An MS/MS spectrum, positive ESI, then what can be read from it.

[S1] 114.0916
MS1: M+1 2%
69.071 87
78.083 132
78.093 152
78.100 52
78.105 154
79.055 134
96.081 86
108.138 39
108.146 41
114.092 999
Ion formula probably C6H12NO+. The call may need more than this one scan. It comes off at 17 s.

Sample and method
Sample origin: Mus musculus
Acquired on: Thermo Q Exactive HF hybrid Orbitrap
Study design: Mouse pancreatic cancer cells were treated with the glutamine antagonist DON, its pro-drug DRP-104, or vehicle to study effects on cellular metabolism. The design compares treated and vehicle cells by untargeted HILIC LC-MS metabolomics.
Material: cultured cells
Treatment: DON (6-diazo-5-oxo-L-norleucine)
This injection: chromatography: HILIC; SeQuant ZIC- pHILIC (150 x 2.1mm, 5um)
Title: Targeting Pancreatic Cancer Metabolic Dependencies through Glutamine Antagonism.
